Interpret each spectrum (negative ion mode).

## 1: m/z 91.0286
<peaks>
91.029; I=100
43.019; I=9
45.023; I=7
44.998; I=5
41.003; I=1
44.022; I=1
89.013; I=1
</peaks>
Mass differences fit CH2O2 to 45.023. Low-mass fragments fit 43.019 C2H3O-. Retention 57 s. Collision energy 30.

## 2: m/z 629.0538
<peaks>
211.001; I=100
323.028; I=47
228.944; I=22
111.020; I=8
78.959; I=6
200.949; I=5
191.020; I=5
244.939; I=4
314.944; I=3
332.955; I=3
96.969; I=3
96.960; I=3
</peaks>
C18H23N4O17P2-; most likely C18H24N4O17P2 as [M-H]-. No structure assigned. (p = 0.76) The spectrum may be mixed. Retention 57 s. Collision energy 30.
Annotated peaks: m/z 78.959 O3P-; m/z 111.020 C4H3N2O2-; m/z 191.020 C6H7O7-; m/z 211.001 C5H8O7P-; m/z 323.028 C9H12N2O9P-
Ranked candidates for C18H24N4O17P2 [M-H]-: O=c1ccn(C2OC(COP(=O)(O)OP(=O)(O)OCC3OC(n4ccc(=O)[nH]c4=O)C(O)C3O)C(O)C2O)c(=O)[nH]1, p=0.30; O=c1ccn(C2OC(COP(=O)(O)OC3C(CO)OC(n4ccc(=O)[nH]c4=O)C3O)C(OP(=O)(O)O)C2O)c(=O)[nH]1 (in silico), p=0.03; none of these, p=0.67

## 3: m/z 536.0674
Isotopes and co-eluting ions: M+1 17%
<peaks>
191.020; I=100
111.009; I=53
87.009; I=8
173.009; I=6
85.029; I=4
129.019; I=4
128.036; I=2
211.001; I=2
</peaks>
C16H19N5O14P-; most likely C16H20N5O14P as [M-H]-. No structure assigned. (p = 0.78). Retention 58 s. Collision energy 30.
Annotated peaks: m/z 85.029 C4H5O2-; m/z 87.009 C3H3O3-; m/z 111.009 C5H3O3-; m/z 129.019 C5H5O4-; m/z 173.009 C6H5O6-; m/z 191.020 C6H7O7-
Ranked candidates for C16H20N5O14P [M-H]-: Nc1nc2c(ncn2C2OC(COP(=O)(O)OC(=O)CC(O)(CC(=O)O)C(=O)O)C(O)C2O)c(=O)[nH]1 (in silico), p=0.16; none of these, p=0.84

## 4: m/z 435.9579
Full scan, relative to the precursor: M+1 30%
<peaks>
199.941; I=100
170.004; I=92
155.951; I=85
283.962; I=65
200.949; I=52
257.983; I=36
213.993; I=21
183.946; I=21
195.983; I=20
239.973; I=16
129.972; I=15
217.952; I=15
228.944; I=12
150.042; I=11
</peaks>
Likely inorganic or metal-containing ion. (p = 0.80). Retention 58 s. Collision energy 30.

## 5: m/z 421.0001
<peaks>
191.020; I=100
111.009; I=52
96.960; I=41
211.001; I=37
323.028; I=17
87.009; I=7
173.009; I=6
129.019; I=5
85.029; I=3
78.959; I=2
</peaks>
Ranked ion formulas (unconfirmed): C15H14ClO10S-, score 0.13. Low-mass fragments fit 173.009 C6H5O6-, 111.009 C5H3O3-, 87.009 C3H3O3-. Retention 58 s. Collision energy 30.

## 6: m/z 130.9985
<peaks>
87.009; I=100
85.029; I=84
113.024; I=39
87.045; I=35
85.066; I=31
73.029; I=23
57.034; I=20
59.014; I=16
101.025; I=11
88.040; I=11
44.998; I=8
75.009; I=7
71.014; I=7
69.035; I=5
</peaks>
C4H3O5-; most likely C4H4O5 as [M-H]-. No structure assigned. Much of the strong signal is not assigned to this ion. The spectrum may be mixed. Retention 58 s. Collision energy 30.

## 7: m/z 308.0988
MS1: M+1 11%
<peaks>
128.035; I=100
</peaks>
C11H18NO9-; most likely C11H19NO9 as [M-H]-. No structure assigned. A better scan would help confirm this. (p = 0.88). Retention 59 s. Collision energy 30.
Annotated peaks: m/z 128.035 C5H6NO3- loss of C6H12O6
Ranked candidates for C11H19NO9 [M-H]-: NC(CCC(=O)OC1OC(CO)C(O)C(O)C1O)C(=O)O, p=0.09; NC(CCC(=O)OC(C=O)C(O)C(O)C(O)CO)C(=O)O, p=0.05; NC(CCC(=O)O)C(=O)OCC(=O)C(O)C(O)C(O)CO, p=0.03; none of these, p=0.83

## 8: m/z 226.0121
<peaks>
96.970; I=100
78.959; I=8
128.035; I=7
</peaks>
C5H9NO7P-; most likely C5H10NO7P as [M-H]-. No structure assigned. Class: Carboxylic acids and derivatives. (p = 1.00). Retention 59 s. Collision energy 30.
Annotated peaks: m/z 78.959 O3P- loss of C5H9NO4; m/z 96.970 H2O4P- loss of C5H7NO3; m/z 128.035 C5H6NO3- loss of H3PO4
Ranked candidates for C5H10NO7P [M-H]-: gamma-Glutamyl phosphate, NC(CCC(=O)OP(=O)(O)O)C(=O)O, p=0.29; none of these, p=0.71

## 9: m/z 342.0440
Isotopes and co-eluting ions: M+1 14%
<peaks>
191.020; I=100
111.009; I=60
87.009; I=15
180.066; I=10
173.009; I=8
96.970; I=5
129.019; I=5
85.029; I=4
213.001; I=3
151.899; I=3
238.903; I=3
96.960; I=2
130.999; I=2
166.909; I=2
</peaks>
Low-mass fragments fit 173.009 C6H5O6-, 111.009 C5H3O3-, 87.009 C3H3O3-. Retention 59 s. Collision energy 30.

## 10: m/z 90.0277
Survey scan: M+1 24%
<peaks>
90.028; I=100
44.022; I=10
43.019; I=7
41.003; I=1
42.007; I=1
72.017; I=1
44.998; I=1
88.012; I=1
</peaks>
Composition C3H5O3-; not identified further. The selected precursor is its M+1 isotope peak. Retention 59 s. Collision energy 30.

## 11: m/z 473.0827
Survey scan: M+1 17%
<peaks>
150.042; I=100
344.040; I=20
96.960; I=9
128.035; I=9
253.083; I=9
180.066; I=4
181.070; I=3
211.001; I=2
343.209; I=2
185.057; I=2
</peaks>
Mass differences fit C5H7NO3 to 344.040. Low-mass fragments fit 128.035 C5H6NO3-. Retention 60 s. Collision energy 30.

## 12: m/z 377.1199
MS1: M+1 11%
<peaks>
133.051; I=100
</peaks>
[2M-H]- of C7H11NO5, probably N-acetyl-dl-glutamic acid, CC(=O)NC(CCC(=O)O)C(=O)O. Another ion of the same compound would help confirm this. (p = 0.85). Retention 61 s. Collision energy 30.
Annotated peaks: m/z 133.051 C5H9O4-

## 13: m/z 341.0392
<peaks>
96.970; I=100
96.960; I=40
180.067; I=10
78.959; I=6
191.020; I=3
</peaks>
Likely inorganic or metal-containing ion. (p = 0.80) The spectrum may be mixed. Retention 61 s. Collision energy 30.

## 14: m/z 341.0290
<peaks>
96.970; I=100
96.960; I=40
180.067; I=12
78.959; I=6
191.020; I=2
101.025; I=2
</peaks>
Likely inorganic or metal-containing ion. A better scan would help confirm this. (p = 0.78) The spectrum may be mixed. Retention 61 s. Collision energy 30.

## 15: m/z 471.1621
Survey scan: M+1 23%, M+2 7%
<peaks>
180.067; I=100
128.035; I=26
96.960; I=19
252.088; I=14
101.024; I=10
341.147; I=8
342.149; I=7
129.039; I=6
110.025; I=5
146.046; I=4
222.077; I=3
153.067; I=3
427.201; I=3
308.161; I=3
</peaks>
Low-mass fragments fit 128.035 C5H6NO3-, 110.025 C5H4NO2-, 101.024 C4H5O3-. Retention 61 s. Collision energy 30.

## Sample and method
Organism or sample type: Lacticaseibacillus casei
MS platform: Thermo Orbitrap Exploris 120
Sample metadata: genotype: evolved strain; medium: MRS; treatment: hydrogen peroxide oxidative stress; dose: 1.5 mM; method: negative ion mode, reversed phase; time: 2 hours; material: bacterial cells
Title: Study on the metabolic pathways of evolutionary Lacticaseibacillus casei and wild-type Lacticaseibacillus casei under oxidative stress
